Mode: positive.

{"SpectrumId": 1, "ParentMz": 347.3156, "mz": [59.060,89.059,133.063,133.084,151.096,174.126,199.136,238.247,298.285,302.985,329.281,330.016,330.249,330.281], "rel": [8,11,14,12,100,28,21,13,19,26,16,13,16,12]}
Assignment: Best ion formula, uncertain: C20H43O4+. A better scan would help confirm this. Retention time: 161 s.

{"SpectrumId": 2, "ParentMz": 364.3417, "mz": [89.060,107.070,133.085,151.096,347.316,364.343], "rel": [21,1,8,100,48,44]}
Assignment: Likely 2-[2-(2-tetradecoxyethoxy)ethoxy]ethanol, CCCCCCCCCCCCCCOCCOCCOCCO or a close isomer (C20H42O4, [M+NH4]+). Retention time: 161 s.
Chance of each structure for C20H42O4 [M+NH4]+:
2-[2-(2-tetradecoxyethoxy)ethoxy]ethanol, CCCCCCCCCCCCCCOCCOCCOCCO (72%)
something else (28%)
Peak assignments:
m/z 151.096 C6H15O4+
m/z 347.316 C20H43O4+ (NH3 lost)
m/z 364.343 C20H46NO4+ (precursor)

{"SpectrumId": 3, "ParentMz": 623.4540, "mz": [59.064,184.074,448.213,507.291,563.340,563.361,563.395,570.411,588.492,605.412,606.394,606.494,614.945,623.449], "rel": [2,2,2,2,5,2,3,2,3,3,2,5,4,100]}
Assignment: Formula: undetermined. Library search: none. Retention time: 167 s.

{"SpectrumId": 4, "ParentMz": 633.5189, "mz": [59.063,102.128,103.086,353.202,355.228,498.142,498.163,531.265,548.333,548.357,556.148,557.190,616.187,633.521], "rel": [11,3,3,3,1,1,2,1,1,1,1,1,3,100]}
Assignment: Small ions: 103.086 C4H11N2O+, 102.128 C6H16N+. Formula: undetermined. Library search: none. Retention time: 167 s.

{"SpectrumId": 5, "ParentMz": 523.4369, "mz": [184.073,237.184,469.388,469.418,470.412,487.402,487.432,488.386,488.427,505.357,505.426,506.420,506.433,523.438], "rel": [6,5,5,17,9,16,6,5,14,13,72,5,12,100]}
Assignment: Best ion formula, uncertain: C32H59O5+. A better scan would help confirm this. Retention time: 169 s.
Peak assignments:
m/z 237.184 C15H25O2+
m/z 469.388 C28H53O5+ (C4H6 lost)
m/z 470.412 C32H54O2+•
m/z 505.426 C32H57O4+ (H2O lost)
m/z 506.433 C32H58O4+•
m/z 523.438 C32H59O5+ (precursor)

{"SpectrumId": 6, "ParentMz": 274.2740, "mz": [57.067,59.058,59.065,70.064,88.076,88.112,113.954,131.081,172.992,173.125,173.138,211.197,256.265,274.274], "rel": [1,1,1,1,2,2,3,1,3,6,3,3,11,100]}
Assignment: Small ions: 88.112 C5H14N+, 88.076 C4H10NO+. Formula: undetermined. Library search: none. Retention time: 171 s.

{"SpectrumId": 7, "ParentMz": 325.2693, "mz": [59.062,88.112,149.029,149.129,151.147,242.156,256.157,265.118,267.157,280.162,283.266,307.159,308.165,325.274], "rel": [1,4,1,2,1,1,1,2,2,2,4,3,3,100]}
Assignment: Small ions: 88.112 C5H14N+. Formula: undetermined. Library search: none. Retention time: 171 s.

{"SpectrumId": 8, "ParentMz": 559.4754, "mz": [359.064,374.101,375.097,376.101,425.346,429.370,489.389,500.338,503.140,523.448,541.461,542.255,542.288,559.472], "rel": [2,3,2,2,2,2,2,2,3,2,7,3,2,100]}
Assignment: Best ion formula, uncertain: C36H63O4+. Retention time: 172 s.

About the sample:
Run type: pooled QC
Method: reversed-phase LC-MS positive mode QTOF
Title: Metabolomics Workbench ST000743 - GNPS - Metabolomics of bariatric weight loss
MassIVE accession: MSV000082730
